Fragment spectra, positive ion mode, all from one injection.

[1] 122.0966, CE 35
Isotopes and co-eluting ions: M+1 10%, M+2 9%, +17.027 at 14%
79.0550:11 (C6H7+ (C2H5N lost)) / 107.0733:6 / 122.0967:999 (C8H12N+ (precursor))
Annotation?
Tentative composition C8H12N+. Possibly formed in the source. Retention time: 11.0 min.

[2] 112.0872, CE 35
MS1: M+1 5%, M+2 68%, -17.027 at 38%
95.0609:999 (C5H7N2+ (NH3 lost))
Best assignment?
Ion C5H10N3+, likely [M+H]+ of C5H9N3; structure open. Retention time: 13.3 min.
Possible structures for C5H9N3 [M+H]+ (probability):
Betazole, NCCc1ccn[nH]1 30%
Histamine, NCCc1c[nH]cn1 4%
2,5-dihydro-1H-pyrrole-2-carboximidamide, N=C(N)C1C=CCN1 3%
other 63%

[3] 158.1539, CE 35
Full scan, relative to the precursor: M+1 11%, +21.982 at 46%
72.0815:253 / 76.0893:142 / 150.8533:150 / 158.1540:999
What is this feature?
Tentative composition C9H20NO+. Retention time: 12.0 min.

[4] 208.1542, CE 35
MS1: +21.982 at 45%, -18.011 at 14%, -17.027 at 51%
59.0500:445 (C3H7O+ (C6H15NO3 lost)) / 66.9730:150 / 73.0656:444 (C4H9O+ (C5H13NO3 lost)) / 101.0605:733 (C5H9O2+ (C4H13NO2 lost)) / 132.1033:196 / 146.1182:534 / 208.1544:999 (C9H22NO4+ (precursor))
Identity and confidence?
Tentative composition C9H22NO4+. Retention time: 13.2 min.

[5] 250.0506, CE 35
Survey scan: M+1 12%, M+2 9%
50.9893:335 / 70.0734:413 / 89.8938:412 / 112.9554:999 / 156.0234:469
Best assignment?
Ion formula C7H17KNO4S+; adduct and structure open. Another ion of the same compound would help confirm this. Some main peaks are unassigned, so the spectrum may be mixed. Retention time: 9.9 min.

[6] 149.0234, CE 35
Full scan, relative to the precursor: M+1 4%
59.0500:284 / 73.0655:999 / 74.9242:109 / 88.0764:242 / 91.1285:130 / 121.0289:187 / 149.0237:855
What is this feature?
Ion formula C8H5O3+; adduct and structure open. This scan alone may not settle the call. Some main peaks are unassigned, so the spectrum may be mixed. Retention time: 13.1 min.

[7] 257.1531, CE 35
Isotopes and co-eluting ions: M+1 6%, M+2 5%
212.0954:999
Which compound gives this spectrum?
Tentative composition C12H21N2O4+. Another ion of the same compound would help confirm this. Some main peaks are unassigned, so the spectrum may be mixed. Retention time: 13.5 min.

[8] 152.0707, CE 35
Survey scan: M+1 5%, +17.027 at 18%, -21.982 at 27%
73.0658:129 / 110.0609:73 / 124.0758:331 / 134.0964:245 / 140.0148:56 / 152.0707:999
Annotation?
Ion formula C8H10NO2+; adduct and structure open. Retention time: 10.7 min.

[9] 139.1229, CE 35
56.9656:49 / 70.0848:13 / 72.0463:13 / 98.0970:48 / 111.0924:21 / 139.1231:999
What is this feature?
Tentative composition C8H15N2+. The spectrum may be mixed. Retention time: 10.0 min.

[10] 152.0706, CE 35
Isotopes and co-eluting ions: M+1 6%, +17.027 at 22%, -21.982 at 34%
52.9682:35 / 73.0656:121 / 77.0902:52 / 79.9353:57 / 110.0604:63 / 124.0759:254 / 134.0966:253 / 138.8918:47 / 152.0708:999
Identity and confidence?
Ion formula C8H10NO2+; adduct and structure open. Retention time: 11.5 min.

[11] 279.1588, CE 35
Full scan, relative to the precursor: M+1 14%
149.0235:999 (C8H5O3+ (C8H18O lost))
What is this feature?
[M+H]+ of C16H22O4; a weak lead is Diisobutyl phthalate, CC(C)COC(=O)c1ccccc1C(=O)OCC(C)C or something close to it. Class: Benzene and substituted derivatives. Retention time: 9.7 min.
Possible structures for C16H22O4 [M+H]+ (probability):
Dibutyl phthalate, CCCCOC(=O)c1ccccc1C(=O)OCCCC 30%
Diisobutyl phthalate, CC(C)COC(=O)c1ccccc1C(=O)OCC(C)C 10%
MEHP, CCCCC(CC)COC(=O)c1ccccc1C(=O)O 4%
other 56%

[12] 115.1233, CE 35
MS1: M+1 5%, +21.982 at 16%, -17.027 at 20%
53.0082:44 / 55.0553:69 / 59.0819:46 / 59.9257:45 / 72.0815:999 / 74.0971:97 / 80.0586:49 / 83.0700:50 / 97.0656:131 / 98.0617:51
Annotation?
Low-mass fragments fit 74.0971 C4H12N+, 72.0815 C4H10N+, 55.0553 C4H7+. Candidate ion formulas, none certain: C6H15N2+ (49% of fragment height). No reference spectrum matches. Retention time: 12.4 min.

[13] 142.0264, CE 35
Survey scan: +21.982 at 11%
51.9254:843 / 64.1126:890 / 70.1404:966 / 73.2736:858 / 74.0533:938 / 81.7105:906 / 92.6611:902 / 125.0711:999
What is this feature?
Tentative composition C2H9NO4P+. Some main peaks are unassigned, so the spectrum may be mixed. Retention time: 10.2 min.

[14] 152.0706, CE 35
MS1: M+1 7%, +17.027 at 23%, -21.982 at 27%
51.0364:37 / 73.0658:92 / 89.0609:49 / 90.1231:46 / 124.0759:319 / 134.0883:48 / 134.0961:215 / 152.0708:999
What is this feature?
Ion formula C8H10NO2+; adduct and structure open. Retention time: 13.0 min.

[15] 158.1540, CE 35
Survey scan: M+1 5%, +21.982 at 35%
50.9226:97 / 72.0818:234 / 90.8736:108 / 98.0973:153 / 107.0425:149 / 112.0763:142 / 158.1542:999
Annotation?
Tentative composition C9H20NO+. Retention time: 9.4 min.

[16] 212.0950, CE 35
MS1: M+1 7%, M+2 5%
58.0660:6 (C3H8N+ (C4H10O4S lost)) / 72.0815:51 (C4H10N+ (C3H8O4S lost)) / 90.0919:144 (C4H12NO+ (C3H6O3S lost)) / 123.0114:92 (C3H7O3S+ (C4H11NO lost)) / 168.0691:40 (C5H14NO3S+ (C2H4O lost)) / 212.0954:999 (C7H18NO4S+ (precursor))
Best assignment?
Ion formula C7H18NO4S+; adduct and structure open. Class: Organic sulfonic acids and derivatives. Retention time: 10.2 min.
Possible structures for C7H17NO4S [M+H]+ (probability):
C[N+](C)(CCO)CCCS(=O)(=O)[O-] 30%
other 70%

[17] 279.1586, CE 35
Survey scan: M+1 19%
149.0235:999 (C8H5O3+ (C8H18O lost)) / 236.1384:43
Identity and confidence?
Ion C16H23O4+, likely [M+H]+ of C16H22O4; structure open. Class: Benzene and substituted derivatives. Retention time: 12.2 min.
Possible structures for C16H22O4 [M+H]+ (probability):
Diisobutyl phthalate, CC(C)COC(=O)c1ccccc1C(=O)OCC(C)C 36%
Dibutyl phthalate, CCCCOC(=O)c1ccccc1C(=O)OCCCC 10%
MEHP, CCCCC(CC)COC(=O)c1ccccc1C(=O)O 6%
Octyl hydrogen phthalate, CCCCCCCCOC(=O)c1ccccc1C(=O)O 3%
other 45%

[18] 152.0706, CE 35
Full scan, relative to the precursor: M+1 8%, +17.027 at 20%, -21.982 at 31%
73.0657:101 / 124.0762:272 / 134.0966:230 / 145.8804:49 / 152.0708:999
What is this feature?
Ion formula C8H10NO2+; adduct and structure open. Retention time: 12.7 min.

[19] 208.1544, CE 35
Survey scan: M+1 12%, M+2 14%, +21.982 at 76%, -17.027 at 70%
59.0500:748 (C3H7O+ (C6H15NO3 lost)) / 69.0933:313 / 73.0656:704 (C4H9O+ (C5H13NO3 lost)) / 101.0606:999 (C5H9O2+ (C4H13NO2 lost)) / 111.9959:339 / 132.9466:326 / 146.1179:479 / 208.1546:577 (C9H22NO4+ (precursor))
Identity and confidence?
Tentative composition C9H22NO4+. Retention time: 9.1 min.

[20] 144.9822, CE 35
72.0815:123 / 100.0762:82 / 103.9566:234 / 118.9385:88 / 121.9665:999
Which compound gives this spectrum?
Likely inorganic or metal-containing ion. Retention time: 12.8 min.

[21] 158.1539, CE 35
58.0661:122 (C3H8N+ (C6H12O lost)) / 64.0606:91 / 72.0818:137 (C4H10N+ (C5H10O lost)) / 87.9041:103 / 95.0864:106 (C7H11+ (C2H9NO lost)) / 123.1175:116 (C9H15+ (H2O + NH3 lost)) / 144.8886:117 / 158.1543:999 (C9H20NO+ (precursor))
Identity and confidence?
Tentative composition C9H20NO+. The spectrum may be mixed. Retention time: 8.9 min.
Possible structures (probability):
2,2,6,6-Tetramethyl-4-piperidinol, CC1(C)CC(O)CC(C)(C)N1 as [M+H]+ 27%
2-(6,6-dimethyloxan-2-yl)ethanamine, CC1(C)CCCC(CCN)O1 as [M+H]+ 10%
1-(1,1-dimethylpiperidin-1-ium-2-yl)ethanol, CC(O)C1CCCC[N+]1(C)C as [M]+ 6%
other 57%

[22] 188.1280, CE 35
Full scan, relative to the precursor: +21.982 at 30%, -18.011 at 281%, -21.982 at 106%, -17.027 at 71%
72.0340:429 / 72.0818:535 (C4H10N+ (C5H8O3 lost)) / 79.9067:449 / 111.0813:899 (C7H11O+ (C2H7NO2 lost)) / 112.0766:860 (C6H10NO+ (C3H8O2 lost)) / 125.0964:700 (C8H13O+ (CH5NO2 lost)) / 130.0868:999 (C6H12NO2+ (C3H6O lost)) / 153.0911:739 (C9H13O2+ (H2O + NH3 lost)) / 188.1291:623 (C9H18NO3+ (precursor))
What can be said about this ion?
Tentative composition C9H18NO3+. Retention time: 9.5 min.

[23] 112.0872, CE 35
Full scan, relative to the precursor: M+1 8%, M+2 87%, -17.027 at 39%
95.0609:999 (C5H7N2+ (NH3 lost))
Annotation?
Ion C5H10N3+, likely [M+H]+ of C5H9N3; structure open. Retention time: 12.1 min.
Possible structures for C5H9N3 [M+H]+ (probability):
Betazole, NCCc1ccn[nH]1 5%
Histamine, NCCc1c[nH]cn1 5%
2,5-dihydro-1H-pyrrole-2-carboximidamide, N=C(N)C1C=CCN1 4%
other 86%

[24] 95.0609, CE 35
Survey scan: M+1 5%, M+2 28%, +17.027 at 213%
53.9983:38 / 55.5527:26 / 68.0502:149 (C4H6N+ (HCN lost)) / 73.7563:33 / 89.3931:34 / 95.0609:999 (C5H7N2+ (precursor))
What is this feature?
Ion C5H7N2+, likely [M+H]+ of C5H6N2; structure open. Retention time: 9.3 min.
Possible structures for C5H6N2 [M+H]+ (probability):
2-methylpyrazine, Cc1cnccn1 31%
other 69%

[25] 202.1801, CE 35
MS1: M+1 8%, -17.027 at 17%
54.0352:69 (C3H4N+ (C8H20O2 lost)) / 58.0661:68 (C3H8N+ (C8H16O2 lost)) / 62.0609:182 (C2H8NO+ (C9H16O lost)) / 102.0920:669 (C5H12NO+ (C6H12O lost)) / 202.1806:999 (C11H24NO2+ (precursor))
Identity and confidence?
[M+H]+ of C11H23NO2; best candidate, uncertain: 4-Hydroxy-1-(2-hydroxyethyl)-2,2,6,6-tetramethylpiperidine, CC1(C)CC(O)CC(C)(C)N1CCO. Retention time: 11.6 min.
Possible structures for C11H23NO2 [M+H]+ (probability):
4-Hydroxy-1-(2-hydroxyethyl)-2,2,6,6-tetramethylpiperidine, CC1(C)CC(O)CC(C)(C)N1CCO 57%
1-(2-hydroxyethyl)-2,2,5,6-tetramethylpiperidin-4-ol, CC1C(O)CC(C)(C)N(CCO)C1C 5%
1-(methoxymethyl)-2,2,6,6-tetramethylpiperidin-4-ol, COCN1C(C)(C)CC(O)CC1(C)C 3%
other 35%

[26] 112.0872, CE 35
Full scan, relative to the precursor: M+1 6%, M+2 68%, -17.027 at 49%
95.0610:999 (C5H7N2+ (NH3 lost))
Identity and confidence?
Ion C5H10N3+, likely [M+H]+ of C5H9N3; structure open. Retention time: 9.2 min.
Possible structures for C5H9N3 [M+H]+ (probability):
Betazole, NCCc1ccn[nH]1 30%
Histamine, NCCc1c[nH]cn1 4%
other 66%

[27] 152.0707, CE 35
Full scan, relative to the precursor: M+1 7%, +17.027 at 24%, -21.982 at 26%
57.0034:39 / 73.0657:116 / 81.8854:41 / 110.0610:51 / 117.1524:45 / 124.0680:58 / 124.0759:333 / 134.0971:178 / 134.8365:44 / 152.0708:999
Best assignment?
Neutral losses: CO to 124.0759, C2H2O to 110.0610. No formula scored well. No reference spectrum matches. Retention time: 10.0 min.

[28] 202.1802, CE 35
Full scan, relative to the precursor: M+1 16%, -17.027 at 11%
62.0609:203 (C2H8NO+ (C9H16O lost)) / 63.5409:57 / 63.7340:75 / 66.4211:51 / 73.3768:68 / 91.1339:70 / 102.0920:623 (C5H12NO+ (C6H12O lost)) / 164.5925:76 / 167.5498:64 / 202.1802:999 (C11H24NO2+ (precursor))
Best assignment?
[M+H]+ of C11H23NO2; probably 4-Hydroxy-1-(2-hydroxyethyl)-2,2,6,6-tetramethylpiperidine, CC1(C)CC(O)CC(C)(C)N1CCO or a near isomer. Retention time: 12.3 min.
Possible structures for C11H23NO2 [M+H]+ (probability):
4-Hydroxy-1-(2-hydroxyethyl)-2,2,6,6-tetramethylpiperidine, CC1(C)CC(O)CC(C)(C)N1CCO 35%
other 65%

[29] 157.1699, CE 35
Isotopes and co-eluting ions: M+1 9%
58.0659:518 (C3H8N+ (C6H13N lost)) / 86.9507:111 / 132.0916:111 / 140.1436:999 (C9H18N+ (NH3 lost)) / 154.8372:116 / 157.1699:947 (C9H21N2+ (precursor))
Which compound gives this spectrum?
Ion C9H21N2+, likely [M+H]+ of C9H20N2; structure open. Retention time: 11.5 min.

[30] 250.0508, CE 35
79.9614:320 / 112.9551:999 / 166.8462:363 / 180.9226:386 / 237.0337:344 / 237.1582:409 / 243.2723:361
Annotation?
Likely inorganic or metal-containing ion. Retention time: 11.2 min.

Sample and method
Organism or sample type: Mus musculus
Acquired on: Thermo Q Exactive Orbitrap
Study design: Primary NK cells from human blood and mouse spleen were profiled by metabolomics either freshly isolated or after 3 days of IL-2/IL-15 culture. The design compares naive and cytokine-activated NK cells.
Sample metadata: treatment: IL-2 and IL-15 stimulation; material: primary NK cells from spleen
Project: Primary human and mouse NK cell metabolomics
